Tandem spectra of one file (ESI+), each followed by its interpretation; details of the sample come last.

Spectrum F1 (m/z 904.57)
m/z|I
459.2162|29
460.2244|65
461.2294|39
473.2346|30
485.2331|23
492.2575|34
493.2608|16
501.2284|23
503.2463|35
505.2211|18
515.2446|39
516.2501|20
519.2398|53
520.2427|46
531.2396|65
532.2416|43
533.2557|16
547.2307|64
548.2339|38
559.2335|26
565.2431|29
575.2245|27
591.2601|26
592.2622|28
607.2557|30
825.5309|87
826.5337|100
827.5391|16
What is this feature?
Likely formula C55H74N4O7 ([M+H]+, ion C55H75N4O7+). Likely class: Tetrapyrroles and derivatives. What was isolated is the M+1 isotope of that ion. (p = 0.80). Observed at 637 s.

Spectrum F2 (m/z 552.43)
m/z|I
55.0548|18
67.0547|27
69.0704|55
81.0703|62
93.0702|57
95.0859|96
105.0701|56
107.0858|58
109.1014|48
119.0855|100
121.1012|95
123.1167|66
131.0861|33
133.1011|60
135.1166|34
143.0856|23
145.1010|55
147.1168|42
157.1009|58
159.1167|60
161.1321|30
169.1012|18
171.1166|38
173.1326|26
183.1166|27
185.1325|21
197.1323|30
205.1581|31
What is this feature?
Fragments with one fitting formula: 173.1326 C13H17+, 171.1166 C13H15+, 169.1012 C13H13+, 161.1321 C12H17+, 159.1167 C12H15+, 157.1009 C12H13+, 145.1010 C11H13+, 143.0856 C11H11+, 131.0861 C10H11+, 123.1167 C9H15+, 119.0855 C9H11+, 109.1014 C8H13+, 107.0858 C8H11+, 105.0701 C8H9+, 95.0859 C7H11+, 93.0702 C7H9+, 81.0703 C6H9+, 69.0704 C5H9+, 67.0547 C5H7+, 55.0548 C4H7+. Observed at 638 s.

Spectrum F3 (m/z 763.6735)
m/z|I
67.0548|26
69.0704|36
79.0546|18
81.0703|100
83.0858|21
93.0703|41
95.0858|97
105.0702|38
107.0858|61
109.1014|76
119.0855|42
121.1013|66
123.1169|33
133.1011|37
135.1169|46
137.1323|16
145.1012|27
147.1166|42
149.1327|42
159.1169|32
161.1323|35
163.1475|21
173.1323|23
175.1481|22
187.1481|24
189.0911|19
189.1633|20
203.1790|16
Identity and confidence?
Fragments with one fitting formula: 173.1323 C13H17+, 161.1323 C12H17+, 159.1169 C12H15+, 149.1327 C11H17+, 145.1012 C11H13+, 137.1323 C10H17+, 123.1169 C9H15+, 119.0855 C9H11+, 109.1014 C8H13+, 107.0858 C8H11+, 105.0702 C8H9+, 95.0858 C7H11+, 93.0703 C7H9+, 83.0858 C6H11+, 81.0703 C6H9+, 79.0546 C6H7+, 69.0704 C5H9+, 67.0548 C5H7+. Observed at 638 s.

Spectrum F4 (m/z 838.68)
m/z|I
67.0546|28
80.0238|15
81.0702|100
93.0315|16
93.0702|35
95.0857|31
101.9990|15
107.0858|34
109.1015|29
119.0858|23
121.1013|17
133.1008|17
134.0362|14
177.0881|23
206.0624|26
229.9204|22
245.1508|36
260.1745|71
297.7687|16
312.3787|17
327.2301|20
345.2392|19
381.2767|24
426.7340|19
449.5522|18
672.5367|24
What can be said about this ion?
Fragments with one fitting formula: 119.0858 C9H11+, 109.1015 C8H13+, 107.0858 C8H11+, 95.0857 C7H11+, 93.0702 C7H9+, 81.0702 C6H9+, 80.0238 C3H2N3+, 67.0546 C5H7+. Observed at 642 s.

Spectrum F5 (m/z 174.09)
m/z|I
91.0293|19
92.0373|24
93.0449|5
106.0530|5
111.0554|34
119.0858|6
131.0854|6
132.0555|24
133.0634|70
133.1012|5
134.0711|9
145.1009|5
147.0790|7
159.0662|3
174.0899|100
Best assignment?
Fragments with one fitting formula: 134.0711 C7H8N3+, 132.0555 C7H6N3+, 131.0854 C10H11+, 119.0858 C9H11+. Observed at 643 s.

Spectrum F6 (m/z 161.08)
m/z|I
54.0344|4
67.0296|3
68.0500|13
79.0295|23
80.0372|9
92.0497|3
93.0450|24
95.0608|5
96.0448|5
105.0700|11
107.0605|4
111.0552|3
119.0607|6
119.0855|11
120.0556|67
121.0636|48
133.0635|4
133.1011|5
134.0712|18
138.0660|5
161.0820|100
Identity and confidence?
Fragments with one fitting formula: 107.0605 C6H7N2+, 96.0448 C5H6NO+, 95.0608 C5H7N2+, 93.0450 C5H5N2+, 79.0295 C4H3N2+, 68.0500 C4H6N+, 67.0296 C3H3N2+, 54.0344 C3H4N+. Observed at 644 s.

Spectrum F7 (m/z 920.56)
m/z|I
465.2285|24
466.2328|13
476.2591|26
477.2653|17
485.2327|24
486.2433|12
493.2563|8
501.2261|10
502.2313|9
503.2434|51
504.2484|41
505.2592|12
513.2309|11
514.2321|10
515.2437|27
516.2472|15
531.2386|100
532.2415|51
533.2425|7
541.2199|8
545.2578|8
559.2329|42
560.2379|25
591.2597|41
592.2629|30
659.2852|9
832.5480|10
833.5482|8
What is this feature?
Likely formula C55H74N4O8 ([M+H]+, ion C55H75N4O8+). Likely class: Tetrapyrroles and derivatives. What was isolated is the M+1 isotope of that ion. (p = 0.77). Observed at 644 s.

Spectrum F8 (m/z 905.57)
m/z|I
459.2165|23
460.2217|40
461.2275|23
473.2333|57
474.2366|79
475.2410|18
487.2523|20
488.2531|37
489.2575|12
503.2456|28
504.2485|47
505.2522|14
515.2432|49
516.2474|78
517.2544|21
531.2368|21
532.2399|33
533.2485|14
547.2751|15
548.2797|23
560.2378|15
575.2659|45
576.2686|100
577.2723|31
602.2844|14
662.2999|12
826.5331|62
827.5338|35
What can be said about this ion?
Likely formula C55H74N4O7 ([M+H]+, ion C55H75N4O7+). Likely class: Tetrapyrroles and derivatives. What was isolated is the M+2 isotope of that ion. (p = 0.82). Observed at 648 s.

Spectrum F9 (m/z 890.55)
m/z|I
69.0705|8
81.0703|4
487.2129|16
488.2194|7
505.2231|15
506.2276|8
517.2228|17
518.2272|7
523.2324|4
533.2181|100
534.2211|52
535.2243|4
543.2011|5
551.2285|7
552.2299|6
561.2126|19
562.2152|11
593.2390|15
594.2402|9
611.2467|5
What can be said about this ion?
Likely formula C54H72N4O7 ([M+H]+, ion C54H73N4O7+). Likely class: Tetrapyrroles and derivatives. What was isolated is the M+1 isotope of that ion. (p = 0.83). Observed at 648 s.

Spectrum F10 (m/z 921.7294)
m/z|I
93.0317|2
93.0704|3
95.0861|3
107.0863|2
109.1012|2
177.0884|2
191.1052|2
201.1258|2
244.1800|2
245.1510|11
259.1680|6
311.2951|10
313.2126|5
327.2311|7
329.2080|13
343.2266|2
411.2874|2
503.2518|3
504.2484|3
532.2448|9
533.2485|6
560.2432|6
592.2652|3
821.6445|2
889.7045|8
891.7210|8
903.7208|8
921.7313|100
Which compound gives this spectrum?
Fragments with one fitting formula: 109.1012 C8H13+, 107.0863 C8H11+, 95.0861 C7H11+, 93.0704 C7H9+. Observed at 649 s.

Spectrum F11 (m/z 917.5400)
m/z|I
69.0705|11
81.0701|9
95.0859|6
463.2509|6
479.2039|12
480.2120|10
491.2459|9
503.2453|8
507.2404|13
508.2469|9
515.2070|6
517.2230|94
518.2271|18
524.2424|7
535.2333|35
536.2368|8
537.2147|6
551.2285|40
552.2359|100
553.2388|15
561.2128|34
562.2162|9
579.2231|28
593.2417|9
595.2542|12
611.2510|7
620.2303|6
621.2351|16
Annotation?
Fragments with one fitting formula: 95.0859 C7H11+, 81.0701 C6H9+, 69.0705 C5H9+. Observed at 650 s.

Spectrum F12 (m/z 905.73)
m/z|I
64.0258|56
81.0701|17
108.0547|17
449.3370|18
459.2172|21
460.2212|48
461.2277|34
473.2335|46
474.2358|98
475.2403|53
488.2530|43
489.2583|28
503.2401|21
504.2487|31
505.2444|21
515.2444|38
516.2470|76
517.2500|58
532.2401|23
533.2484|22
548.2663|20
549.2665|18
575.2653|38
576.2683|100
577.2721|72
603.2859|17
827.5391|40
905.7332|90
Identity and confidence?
Fragments with one fitting formula: 81.0701 C6H9+. Observed at 651 s.

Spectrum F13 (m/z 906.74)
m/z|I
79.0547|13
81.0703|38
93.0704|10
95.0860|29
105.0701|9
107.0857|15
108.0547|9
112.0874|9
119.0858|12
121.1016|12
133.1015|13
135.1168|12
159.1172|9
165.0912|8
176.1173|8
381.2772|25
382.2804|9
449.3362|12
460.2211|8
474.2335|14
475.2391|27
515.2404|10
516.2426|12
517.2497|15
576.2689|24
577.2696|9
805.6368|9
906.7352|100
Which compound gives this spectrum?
Fragments with one fitting formula: 159.1172 C12H15+, 119.0858 C9H11+, 107.0857 C8H11+, 105.0701 C8H9+, 95.0860 C7H11+, 93.0704 C7H9+, 81.0703 C6H9+, 79.0547 C6H7+. Observed at 651 s.

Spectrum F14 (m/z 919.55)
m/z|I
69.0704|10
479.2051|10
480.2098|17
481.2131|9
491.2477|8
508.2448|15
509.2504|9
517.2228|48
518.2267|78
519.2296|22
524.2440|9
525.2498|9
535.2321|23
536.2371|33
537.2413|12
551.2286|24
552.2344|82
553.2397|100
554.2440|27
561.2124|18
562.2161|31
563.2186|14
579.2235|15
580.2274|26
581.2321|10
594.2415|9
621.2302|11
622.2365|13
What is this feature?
Tentative composition C55H73N4O8+. Likely class: Tetrapyrroles and derivatives. What was isolated is the M+2 isotope of that ion. (p = 0.68). Observed at 651 s.

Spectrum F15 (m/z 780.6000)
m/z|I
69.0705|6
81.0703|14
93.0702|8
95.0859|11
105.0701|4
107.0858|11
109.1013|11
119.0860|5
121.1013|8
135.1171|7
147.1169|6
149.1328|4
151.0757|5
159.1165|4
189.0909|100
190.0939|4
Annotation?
Fragments with one fitting formula: 109.1013 C8H13+, 107.0858 C8H11+, 95.0859 C7H11+, 93.0702 C7H9+, 81.0703 C6H9+, 69.0705 C5H9+. Observed at 652 s.

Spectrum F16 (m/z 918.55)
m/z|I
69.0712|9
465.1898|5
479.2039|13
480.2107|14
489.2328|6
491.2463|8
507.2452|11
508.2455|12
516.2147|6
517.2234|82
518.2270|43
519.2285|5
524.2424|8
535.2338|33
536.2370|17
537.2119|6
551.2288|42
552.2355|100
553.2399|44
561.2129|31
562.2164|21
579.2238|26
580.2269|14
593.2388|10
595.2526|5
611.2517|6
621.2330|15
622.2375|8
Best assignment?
Tentative composition C55H73N4O8+. Likely class: Tetrapyrroles and derivatives. What was isolated is the M+1 isotope of that ion. (p = 0.70). Observed at 653 s.

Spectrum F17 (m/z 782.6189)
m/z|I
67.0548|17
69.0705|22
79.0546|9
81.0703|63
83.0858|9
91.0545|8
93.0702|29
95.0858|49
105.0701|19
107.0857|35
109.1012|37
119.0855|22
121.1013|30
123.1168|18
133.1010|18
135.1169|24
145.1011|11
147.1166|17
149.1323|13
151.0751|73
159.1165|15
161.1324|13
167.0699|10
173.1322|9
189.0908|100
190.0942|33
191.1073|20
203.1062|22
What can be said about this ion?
Fragments with one fitting formula: 173.1322 C13H17+, 161.1324 C12H17+, 159.1165 C12H15+, 149.1323 C11H17+, 145.1011 C11H13+, 123.1168 C9H15+, 119.0855 C9H11+, 109.1012 C8H13+, 107.0857 C8H11+, 105.0701 C8H9+, 95.0858 C7H11+, 93.0702 C7H9+, 91.0545 C7H7+, 83.0858 C6H11+, 81.0703 C6H9+, 79.0546 C6H7+, 69.0705 C5H9+, 67.0548 C5H7+. Observed at 654 s.

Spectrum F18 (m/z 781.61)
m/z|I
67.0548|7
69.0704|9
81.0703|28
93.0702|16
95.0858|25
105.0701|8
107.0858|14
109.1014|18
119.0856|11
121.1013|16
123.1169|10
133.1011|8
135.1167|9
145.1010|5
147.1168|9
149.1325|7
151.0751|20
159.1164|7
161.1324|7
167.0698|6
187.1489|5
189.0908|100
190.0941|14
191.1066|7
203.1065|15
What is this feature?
Fragments with one fitting formula: 161.1324 C12H17+, 149.1325 C11H17+, 145.1010 C11H13+, 123.1169 C9H15+, 119.0856 C9H11+, 109.1014 C8H13+, 107.0858 C8H11+, 105.0701 C8H9+, 95.0858 C7H11+, 93.0702 C7H9+, 81.0703 C6H9+, 69.0704 C5H9+, 67.0548 C5H7+. Observed at 654 s.

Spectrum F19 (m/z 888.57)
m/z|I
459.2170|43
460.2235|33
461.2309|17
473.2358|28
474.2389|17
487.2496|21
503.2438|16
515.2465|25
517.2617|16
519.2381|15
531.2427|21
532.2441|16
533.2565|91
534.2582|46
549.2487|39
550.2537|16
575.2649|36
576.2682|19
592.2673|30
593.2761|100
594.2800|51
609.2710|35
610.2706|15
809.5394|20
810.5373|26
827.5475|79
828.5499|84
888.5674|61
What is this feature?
Likely formula C55H74N4O6 ([M+H]+, ion C55H75N4O6+). Likely class: Tetrapyrroles and derivatives. What was isolated is the M+1 isotope of that ion. (p = 0.84). Observed at 654 s.

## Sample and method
Source: Euphorbiaceae
Acquired on: Q-Exactive Plus
Preparation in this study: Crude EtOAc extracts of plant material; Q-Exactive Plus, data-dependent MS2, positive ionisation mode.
Setting: New Caledonia
Method: Q-Exactive Plus, ddMS2, positive mode
Extract: ethyl acetate
Material: plant crude extract
Study: New Caledonian Euphorbiaceae part1
